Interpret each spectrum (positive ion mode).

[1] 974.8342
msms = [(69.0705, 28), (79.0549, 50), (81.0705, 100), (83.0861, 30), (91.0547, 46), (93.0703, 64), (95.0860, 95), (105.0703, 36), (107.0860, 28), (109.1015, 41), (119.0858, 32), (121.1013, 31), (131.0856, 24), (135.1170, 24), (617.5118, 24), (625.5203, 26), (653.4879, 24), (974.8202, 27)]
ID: Low-mass fragments fit 135.1170 C10H15+, 131.0856 C10H11+, 121.1013 C9H13+, 119.0858 C9H11+, 109.1015 C8H13+, 107.0860 C8H11+, 105.0703 C8H9+, 95.0860 C7H11+, 93.0703 C7H9+, 91.0547 C7H7+, 83.0861 C6H11+, 81.0705 C6H9+, 79.0549 C6H7+, 69.0705 C5H9+. No confident formula. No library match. Eluted at 700 s.

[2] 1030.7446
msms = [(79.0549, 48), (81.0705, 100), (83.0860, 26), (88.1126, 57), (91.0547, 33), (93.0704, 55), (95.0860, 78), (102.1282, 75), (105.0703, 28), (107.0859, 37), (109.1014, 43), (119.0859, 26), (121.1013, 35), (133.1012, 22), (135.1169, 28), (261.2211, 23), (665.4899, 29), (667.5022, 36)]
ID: Low-mass fragments fit 135.1169 C10H15+, 133.1012 C10H13+, 121.1013 C9H13+, 119.0859 C9H11+, 109.1014 C8H13+, 107.0859 C8H11+, 105.0703 C8H9+, 102.1282 C6H16N+, 95.0860 C7H11+, 93.0704 C7H9+, 91.0547 C7H7+, 88.1126 C5H14N+, 83.0860 C6H11+, 81.0705 C6H9+, 79.0549 C6H7+. No confident formula. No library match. Eluted at 701 s.

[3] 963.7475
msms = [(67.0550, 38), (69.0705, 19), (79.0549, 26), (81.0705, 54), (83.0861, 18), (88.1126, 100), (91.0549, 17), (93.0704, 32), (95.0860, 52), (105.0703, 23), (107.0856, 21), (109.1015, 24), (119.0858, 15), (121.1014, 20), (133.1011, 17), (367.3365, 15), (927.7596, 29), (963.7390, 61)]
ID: Ion formula probably C59H104KO7+. This ion alone may not settle the call. (p = 0.68). Eluted at 701 s.
Peak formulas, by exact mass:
- 67.0550: C5H7+
- 69.0705: C5H9+
- 79.0549: C6H7+
- 81.0705: C6H9+
- 83.0861: C6H11+
- 91.0549: C7H7+
- 93.0704: C7H9+
- 95.0860: C7H11+
- 105.0703: C8H9+
- 107.0856: C8H11+
- 109.1015: C8H13+
- 119.0858: C9H11+
- 121.1014: C9H13+
- 133.1011: C10H13+
- 367.3365: C27H43+
- 963.7390: C59H104KO7+ (precursor)

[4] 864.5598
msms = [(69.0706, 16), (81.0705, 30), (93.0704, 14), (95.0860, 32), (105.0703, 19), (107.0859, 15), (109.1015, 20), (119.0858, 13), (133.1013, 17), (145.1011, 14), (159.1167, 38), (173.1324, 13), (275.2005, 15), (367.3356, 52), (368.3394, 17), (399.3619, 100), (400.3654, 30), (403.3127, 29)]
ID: Low-mass fragments fit 159.1167 C12H15+, 145.1011 C11H13+, 133.1013 C10H13+, 119.0858 C9H11+, 109.1015 C8H13+, 107.0859 C8H11+, 105.0703 C8H9+, 95.0860 C7H11+, 93.0704 C7H9+, 81.0705 C6H9+, 69.0706 C5H9+. No confident formula. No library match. Eluted at 701 s.

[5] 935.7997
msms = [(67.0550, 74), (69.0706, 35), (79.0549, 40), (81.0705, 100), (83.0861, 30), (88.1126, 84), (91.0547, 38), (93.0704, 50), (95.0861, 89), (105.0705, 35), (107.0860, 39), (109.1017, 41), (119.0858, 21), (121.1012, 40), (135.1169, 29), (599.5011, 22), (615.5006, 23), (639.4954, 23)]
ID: Ion formula probably C56H107N2O8+. This ion alone may not settle the call. (p = 0.72). Eluted at 702 s.
Peak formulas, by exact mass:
- 67.0550: C5H7+
- 69.0706: C5H9+
- 79.0549: C6H7+
- 81.0705: C6H9+
- 83.0861: C6H11+
- 88.1126: C5H14N+
- 91.0547: C7H7+
- 93.0704: C7H9+
- 95.0861: C7H11+
- 105.0705: C8H9+
- 107.0860: C8H11+
- 109.1017: C8H13+
- 119.0858: C9H11+
- 121.1012: C9H13+
- 135.1169: C10H15+
- 599.5011: C34H67N2O6+
- 615.5006: C34H67N2O7+
- 639.4954: C36H67N2O7+

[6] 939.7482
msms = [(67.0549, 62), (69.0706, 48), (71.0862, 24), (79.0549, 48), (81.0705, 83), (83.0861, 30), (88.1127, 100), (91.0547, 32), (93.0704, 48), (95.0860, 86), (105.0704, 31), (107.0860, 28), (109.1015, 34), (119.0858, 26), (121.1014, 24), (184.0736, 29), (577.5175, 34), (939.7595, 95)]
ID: Low-mass fragments fit 121.1014 C9H13+, 119.0858 C9H11+, 109.1015 C8H13+, 107.0860 C8H11+, 105.0704 C8H9+, 95.0860 C7H11+, 93.0704 C7H9+, 91.0547 C7H7+, 88.1127 C5H14N+, 83.0861 C6H11+, 81.0705 C6H9+, 79.0549 C6H7+, 71.0862 C5H11+, 69.0706 C5H9+, 67.0549 C5H7+. No confident formula. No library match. Eluted at 702 s.

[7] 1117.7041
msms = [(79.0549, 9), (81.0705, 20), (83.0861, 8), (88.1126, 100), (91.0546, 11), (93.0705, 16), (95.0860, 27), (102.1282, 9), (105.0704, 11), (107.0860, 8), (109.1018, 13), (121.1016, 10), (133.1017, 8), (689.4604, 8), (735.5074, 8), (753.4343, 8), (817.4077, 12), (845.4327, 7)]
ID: Low-mass fragments fit 133.1017 C10H13+, 121.1016 C9H13+, 109.1018 C8H13+, 107.0860 C8H11+, 105.0704 C8H9+, 102.1282 C6H16N+, 95.0860 C7H11+, 93.0705 C7H9+, 91.0546 C7H7+, 88.1126 C5H14N+, 83.0861 C6H11+, 81.0705 C6H9+, 79.0549 C6H7+. No confident formula. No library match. Eluted at 702 s.

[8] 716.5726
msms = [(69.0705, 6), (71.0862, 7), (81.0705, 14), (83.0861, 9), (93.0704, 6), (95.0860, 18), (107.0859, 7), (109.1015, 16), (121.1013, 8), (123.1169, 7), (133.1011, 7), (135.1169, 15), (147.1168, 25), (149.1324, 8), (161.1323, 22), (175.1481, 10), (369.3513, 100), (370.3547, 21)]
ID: Low-mass fragments fit 149.1324 C11H17+, 147.1168 C11H15+, 135.1169 C10H15+, 133.1011 C10H13+, 123.1169 C9H15+, 121.1013 C9H13+, 109.1015 C8H13+, 107.0859 C8H11+, 95.0860 C7H11+, 93.0704 C7H9+, 83.0861 C6H11+, 81.0705 C6H9+, 71.0862 C5H11+, 69.0705 C5H9+. No confident formula. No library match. Eluted at 702 s.

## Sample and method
Organism or sample type: Homo sapiens
Preparation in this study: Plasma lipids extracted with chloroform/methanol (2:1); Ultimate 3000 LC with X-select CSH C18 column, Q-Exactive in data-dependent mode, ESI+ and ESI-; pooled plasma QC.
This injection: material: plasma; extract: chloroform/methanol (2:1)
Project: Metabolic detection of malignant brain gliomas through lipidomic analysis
Keywords: Malignant brain gliomas, Lipidomics
Accession: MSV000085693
